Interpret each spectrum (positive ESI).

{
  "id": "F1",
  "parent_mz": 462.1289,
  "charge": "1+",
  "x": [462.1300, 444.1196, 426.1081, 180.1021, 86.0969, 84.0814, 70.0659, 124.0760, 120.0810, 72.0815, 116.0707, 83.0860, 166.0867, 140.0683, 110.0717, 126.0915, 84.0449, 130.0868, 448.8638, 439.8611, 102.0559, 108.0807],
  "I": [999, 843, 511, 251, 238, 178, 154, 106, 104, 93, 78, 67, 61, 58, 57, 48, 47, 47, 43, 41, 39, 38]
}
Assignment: Losses from the precursor: H2O to 444.1196, 2 H2O to 426.1081. Formula candidates: C24H20N3O7+, score 0.82; C21H26ClNNaO7+, score 0.16. The first would be C24H19N3O7 as [M+H]+. Under C24H20N3O7+: main product ions: 444.1196 C24H18N3O6+, 426.1081 C24H16N3O5+, 166.0867 C9H12NO2+, 124.0760 C7H10NO+, 120.0810 C8H10N+, 116.0707 C5H10NO2+, 110.0717 C5H8N3+, 108.0807 C7H10N+, 102.0559 C4H8NO2+, 84.0814 C5H10N+, 84.0449 C4H6NO+, 83.0860 C6H11+, 72.0815 C4H10N+, 70.0659 C4H8N+. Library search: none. It comes off at 3.3 min.

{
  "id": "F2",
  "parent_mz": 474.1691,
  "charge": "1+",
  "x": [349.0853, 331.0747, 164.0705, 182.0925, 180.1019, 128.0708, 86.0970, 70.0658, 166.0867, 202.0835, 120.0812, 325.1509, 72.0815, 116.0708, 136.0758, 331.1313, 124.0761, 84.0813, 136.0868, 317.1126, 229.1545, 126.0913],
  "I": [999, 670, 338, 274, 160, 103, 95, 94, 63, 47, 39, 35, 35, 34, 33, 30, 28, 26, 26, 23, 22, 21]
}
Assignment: Low-mass fragments fit 166.0867 C9H12NO2+, 128.0708 C6H10NO2+, 86.0970 C5H12N+. Formula candidates: C23H28N3O6S+, score 0.45. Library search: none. It comes off at 3.2 min.

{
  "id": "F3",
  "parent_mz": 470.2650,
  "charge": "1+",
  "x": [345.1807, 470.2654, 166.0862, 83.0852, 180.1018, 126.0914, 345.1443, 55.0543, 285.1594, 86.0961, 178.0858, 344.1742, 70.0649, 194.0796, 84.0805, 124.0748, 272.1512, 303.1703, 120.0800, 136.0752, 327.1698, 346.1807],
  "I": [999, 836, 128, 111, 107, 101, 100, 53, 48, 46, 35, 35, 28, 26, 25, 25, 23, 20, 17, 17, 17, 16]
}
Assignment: Tentative composition C26H36N3O5+. May be an in-source fragment. Confidence 0.73. It comes off at 3.3 min.
Peak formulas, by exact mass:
  m/z 470.2654 precursor
  m/z 345.1807 C19H25N2O4+ (loss of C7H11NO)
  m/z 345.1443 C18H21N2O5+ (loss of C8H15N)
  m/z 285.1594 C17H21N2O2+ (loss of C9H15NO3)
  m/z 180.1018 C10H14NO2+
  m/z 166.0862 C9H12NO2+
  m/z 126.0914 C7H12NO+
  m/z 86.0961 C5H12N+
  m/z 83.0852 C6H11+
  m/z 55.0543 C4H7+

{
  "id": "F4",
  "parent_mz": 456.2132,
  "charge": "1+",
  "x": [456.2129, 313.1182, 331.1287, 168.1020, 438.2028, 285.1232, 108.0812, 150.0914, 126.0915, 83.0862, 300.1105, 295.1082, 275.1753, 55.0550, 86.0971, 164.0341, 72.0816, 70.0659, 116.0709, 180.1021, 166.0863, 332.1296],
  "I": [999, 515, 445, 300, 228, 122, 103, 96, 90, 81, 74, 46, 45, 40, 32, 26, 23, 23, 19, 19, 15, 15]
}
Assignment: Ion C24H30N3O6+, likely [M+H]+ of C24H29N3O6; structure open. Confidence 0.88. It comes off at 3.2 min.
Peak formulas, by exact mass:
  m/z 456.2129 precursor
  m/z 438.2028 C24H28N3O5+ (loss of H2O)
  m/z 331.1287 C17H19N2O5+ (loss of C7H11NO)
  m/z 313.1182 C17H17N2O4+ (loss of C7H13NO2)
  m/z 300.1105 C16H16N2O4+•
  m/z 295.1082 C17H15N2O3+ (loss of C7H15NO3)
  m/z 285.1232 C16H17N2O3+ (loss of C8H13NO3)
  m/z 275.1753 C16H23N2O2+ (loss of C8H7NO4)
  m/z 168.1020 C9H14NO2+
  m/z 164.0341 C8H6NO3+
  m/z 150.0914 C9H12NO+
  m/z 126.0915 C7H12NO+
  m/z 108.0812 C7H10N+
  m/z 86.0971 C5H12N+
  m/z 83.0862 C6H11+
  m/z 72.0816 C4H10N+
  m/z 70.0659 C4H8N+
  m/z 55.0550 C4H7+

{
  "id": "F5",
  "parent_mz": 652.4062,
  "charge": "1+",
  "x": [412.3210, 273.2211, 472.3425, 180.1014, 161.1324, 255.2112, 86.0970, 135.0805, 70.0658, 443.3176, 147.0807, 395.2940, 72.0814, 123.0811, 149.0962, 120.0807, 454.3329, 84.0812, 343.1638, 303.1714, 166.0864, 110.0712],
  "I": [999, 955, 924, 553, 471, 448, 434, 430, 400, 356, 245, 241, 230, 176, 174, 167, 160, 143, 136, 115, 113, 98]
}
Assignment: Losses from the precursor: C6H12O6 to 472.3425. Formula candidates: C35H58NO10+, score 0.55. Under C35H58NO10+: fragment formulas: 472.3425 C29H46NO4+, 454.3329 C29H44NO3+, 443.3176 C28H43O4+, 412.3210 C27H42NO2+, 395.2940 C27H39O2+, 273.2211 C19H29O+, 255.2112 C19H27+, 180.1014 C10H14NO2+, 166.0864 C9H12NO2+, 161.1324 C12H17+, 149.0962 C10H13O+, 147.0807 C10H11O+, 135.0805 C9H11O+, 123.0811 C8H11O+. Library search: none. It comes off at 3.3 min.

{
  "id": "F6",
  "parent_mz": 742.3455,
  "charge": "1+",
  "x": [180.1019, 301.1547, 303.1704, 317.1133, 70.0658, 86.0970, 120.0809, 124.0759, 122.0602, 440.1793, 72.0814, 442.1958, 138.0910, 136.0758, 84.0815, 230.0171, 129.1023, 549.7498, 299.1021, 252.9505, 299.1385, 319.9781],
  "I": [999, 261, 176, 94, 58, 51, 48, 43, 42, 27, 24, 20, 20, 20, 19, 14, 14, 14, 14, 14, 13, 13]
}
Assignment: Low-mass fragments fit 86.0970 C5H12N+, 70.0658 C4H8N+. Formula: undetermined. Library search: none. It comes off at 3.2 min.

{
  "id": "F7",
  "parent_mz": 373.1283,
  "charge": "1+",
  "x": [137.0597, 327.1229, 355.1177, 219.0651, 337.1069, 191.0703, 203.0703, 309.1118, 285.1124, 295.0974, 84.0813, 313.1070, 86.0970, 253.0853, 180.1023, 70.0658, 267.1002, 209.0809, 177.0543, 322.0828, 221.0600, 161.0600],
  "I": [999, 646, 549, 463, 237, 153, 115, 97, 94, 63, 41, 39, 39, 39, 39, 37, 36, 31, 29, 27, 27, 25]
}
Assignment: Ion C20H21O7+, likely [M+H]+ of C20H20O7; structure open. Confidence 0.85. It comes off at 3.2 min.
Peak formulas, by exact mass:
  m/z 355.1177 C20H19O6+ (loss of H2O)
  m/z 337.1069 C20H17O5+ (loss of 2 H2O)
  m/z 327.1229 C19H19O5+ (loss of CH2O2)
  m/z 309.1118 C19H17O4+ (loss of CH2O2 + H2O)
  m/z 295.0974 C18H15O4+ (loss of C2H6O3)
  m/z 285.1124 C17H17O4+ (loss of C3H4O3)
  m/z 219.0651 C12H11O4+ (loss of C8H10O3)
  m/z 203.0703 C12H11O3+ (loss of C8H10O4)
  m/z 191.0703 C11H11O3+ (loss of C9H10O4)
  m/z 137.0597 C8H9O2+

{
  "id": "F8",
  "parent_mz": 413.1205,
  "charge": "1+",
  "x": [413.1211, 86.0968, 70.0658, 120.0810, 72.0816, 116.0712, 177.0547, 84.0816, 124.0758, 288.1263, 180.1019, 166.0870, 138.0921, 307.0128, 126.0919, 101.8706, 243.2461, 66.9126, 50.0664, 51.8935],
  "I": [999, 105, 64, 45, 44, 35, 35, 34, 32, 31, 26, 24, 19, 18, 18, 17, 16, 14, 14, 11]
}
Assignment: Low-mass fragments fit 166.0870 C9H12NO2+, 138.0921 C8H12NO+, 126.0919 C7H12NO+, 124.0758 C7H10NO+, 120.0810 C8H10N+, 116.0712 C5H10NO2+, 86.0968 C5H12N+, 70.0658 C4H8N+. Often a marker: 120.0810 (phenylalanine immonium), 86.0968 (leucine or isoleucine immonium), 70.0658 (proline immonium); isomers are possible. Formula: undetermined. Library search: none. It comes off at 3.2 min.

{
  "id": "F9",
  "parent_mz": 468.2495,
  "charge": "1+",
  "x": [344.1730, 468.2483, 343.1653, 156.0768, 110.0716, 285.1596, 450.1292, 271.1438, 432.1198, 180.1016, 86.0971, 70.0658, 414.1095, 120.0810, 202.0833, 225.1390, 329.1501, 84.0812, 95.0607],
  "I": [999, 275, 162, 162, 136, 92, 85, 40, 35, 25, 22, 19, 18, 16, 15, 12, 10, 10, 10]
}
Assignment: Tentative composition C26H34N3O5+. May be an in-source fragment. Confidence 0.75. It comes off at 3.2 min.
Peak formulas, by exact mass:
  m/z 468.2483 precursor
  m/z 344.1730 C19H24N2O4+•
  m/z 343.1653 C19H23N2O4+ (loss of C7H11NO)
  m/z 285.1596 C17H21N2O2+ (loss of C9H13NO3)
  m/z 156.0768 C6H10N3O2+
  m/z 110.0716 C5H8N3+

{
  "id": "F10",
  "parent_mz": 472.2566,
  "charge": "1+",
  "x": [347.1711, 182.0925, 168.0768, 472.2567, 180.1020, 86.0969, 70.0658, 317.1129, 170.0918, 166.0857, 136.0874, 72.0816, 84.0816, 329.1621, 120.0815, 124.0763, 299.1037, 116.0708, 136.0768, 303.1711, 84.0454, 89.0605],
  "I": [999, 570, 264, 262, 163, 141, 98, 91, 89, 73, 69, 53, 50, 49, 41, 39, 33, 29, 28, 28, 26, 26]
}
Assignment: Low-mass fragments fit 168.0768 C7H10N3O2+, 136.0874 C7H10N3+, 86.0969 C5H12N+, 70.0658 C4H8N+. Formula: undetermined. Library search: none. It comes off at 3.1 min.

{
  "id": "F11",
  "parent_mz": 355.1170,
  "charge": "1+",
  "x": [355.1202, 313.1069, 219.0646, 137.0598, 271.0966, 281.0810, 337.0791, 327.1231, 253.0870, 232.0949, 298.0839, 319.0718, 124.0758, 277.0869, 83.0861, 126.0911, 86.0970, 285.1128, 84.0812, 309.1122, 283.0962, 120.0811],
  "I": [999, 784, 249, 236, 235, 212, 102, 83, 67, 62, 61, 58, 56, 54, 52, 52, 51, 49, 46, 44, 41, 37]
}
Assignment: Tentative composition C20H19O6+. Confidence 0.82. It comes off at 3.2 min.
Peak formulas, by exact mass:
  m/z 355.1202 precursor
  m/z 327.1231 C19H19O5+ (loss of CO)
  m/z 313.1069 C18H17O5+ (loss of C2H2O)
  m/z 309.1122 C19H17O4+ (loss of CH2O2)
  m/z 285.1128 C17H17O4+ (loss of C3H2O2)
  m/z 283.0962 C17H15O4+ (loss of C3H4O2)
  m/z 281.0810 C17H13O4+ (loss of C3H6O2)
  m/z 277.0869 C18H13O3+ (loss of C2H6O3)
  m/z 271.0966 C16H15O4+ (loss of C4H4O2)
  m/z 253.0870 C16H13O3+ (loss of C4H6O3)
  m/z 219.0646 C12H11O4+ (loss of C8H8O2)
  m/z 137.0598 C8H9O2+
  m/z 83.0861 C6H11+

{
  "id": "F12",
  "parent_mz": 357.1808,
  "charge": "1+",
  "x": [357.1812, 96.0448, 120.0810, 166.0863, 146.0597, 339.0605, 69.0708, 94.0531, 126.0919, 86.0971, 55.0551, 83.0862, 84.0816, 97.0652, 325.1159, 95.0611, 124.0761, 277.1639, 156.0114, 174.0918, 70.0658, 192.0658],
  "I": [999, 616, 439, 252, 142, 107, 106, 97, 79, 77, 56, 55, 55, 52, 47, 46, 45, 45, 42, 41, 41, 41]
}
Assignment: Ion C20H25N2O4+, likely [M+H]+ of C20H24N2O4; structure open. Likely class: Carboxylic acids and derivatives. Confidence 0.82. It comes off at 3.3 min.
Peak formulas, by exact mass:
  m/z 357.1812 precursor
  m/z 192.0658 C10H10NO3+ (loss of C10H15NO)
  m/z 174.0918 C11H12NO+ (loss of C9H13NO3)
  m/z 166.0863 C9H12NO2+ (loss of C11H13NO2)
  m/z 146.0597 C9H8NO+
  m/z 126.0919 C7H12NO+
  m/z 124.0761 C7H10NO+
  m/z 120.0810 C8H10N+
  m/z 97.0652 C6H9O+
  m/z 96.0448 C5H6NO+
  m/z 95.0611 C5H7N2+
  m/z 94.0531 C5H6N2+•
  m/z 86.0971 C5H12N+
  m/z 84.0816 C5H10N+
  m/z 83.0862 C6H11+
  m/z 70.0658 C4H8N+
  m/z 69.0708 C5H9+
  m/z 55.0551 C4H7+

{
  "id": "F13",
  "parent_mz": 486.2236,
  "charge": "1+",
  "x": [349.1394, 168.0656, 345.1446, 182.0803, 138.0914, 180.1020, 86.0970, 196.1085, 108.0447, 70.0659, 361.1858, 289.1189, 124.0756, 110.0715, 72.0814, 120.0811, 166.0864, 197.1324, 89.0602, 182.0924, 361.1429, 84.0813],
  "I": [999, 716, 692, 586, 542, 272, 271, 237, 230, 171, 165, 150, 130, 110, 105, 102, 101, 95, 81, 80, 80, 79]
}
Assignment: Low-mass fragments fit 168.0656 C8H10NO3+, 138.0914 C8H12NO+, 124.0756 C7H10NO+, 120.0811 C8H10N+, 110.0715 C5H8N3+, 108.0447 C6H6NO+, 89.0602 C4H9O2+, 86.0970 C5H12N+, 84.0813 C5H10N+, 72.0814 C4H10N+. Often a marker: 86.0970 (leucine or isoleucine immonium); isomers are possible. Formula candidates: C25H32N3O7+, score 0.20. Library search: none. It comes off at 3.2 min.

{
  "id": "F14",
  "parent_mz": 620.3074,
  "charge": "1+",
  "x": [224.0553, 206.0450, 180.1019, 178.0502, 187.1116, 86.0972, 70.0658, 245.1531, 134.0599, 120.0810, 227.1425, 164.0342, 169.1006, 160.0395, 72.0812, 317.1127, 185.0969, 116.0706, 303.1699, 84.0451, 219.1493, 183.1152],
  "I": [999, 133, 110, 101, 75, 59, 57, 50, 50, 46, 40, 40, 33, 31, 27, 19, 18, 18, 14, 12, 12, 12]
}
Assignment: Formula candidates: C32H46NO11+, score 0.27. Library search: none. It comes off at 3.3 min.

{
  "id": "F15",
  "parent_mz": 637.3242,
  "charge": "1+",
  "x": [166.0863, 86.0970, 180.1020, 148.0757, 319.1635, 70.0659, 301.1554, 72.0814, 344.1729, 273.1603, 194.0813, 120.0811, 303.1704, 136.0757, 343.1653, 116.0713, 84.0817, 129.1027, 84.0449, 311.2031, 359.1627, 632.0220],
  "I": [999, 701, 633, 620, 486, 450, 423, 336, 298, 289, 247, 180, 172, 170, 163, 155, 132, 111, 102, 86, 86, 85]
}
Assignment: Low-mass fragments fit 136.0757 C8H10NO+, 129.1027 C6H13N2O+, 120.0811 C8H10N+, 116.0713 C5H10NO2+, 86.0970 C5H12N+, 84.0449 C4H6NO+, 72.0814 C4H10N+. Often a marker: 136.0757 (tyrosine immonium), 120.0811 (phenylalanine immonium), 86.0970 (leucine or isoleucine immonium); isomers are possible. Formula: undetermined. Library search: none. It comes off at 3.2 min.

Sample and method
Source: Homo sapiens
MS platform: Q Exactive
Method: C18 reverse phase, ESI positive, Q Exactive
Time: visit T1
Extract: methanol-water (1:1)
Material: feces
Treatment: anti-inflammatory diet
Clinical group: rheumatoid arthritis
Dataset: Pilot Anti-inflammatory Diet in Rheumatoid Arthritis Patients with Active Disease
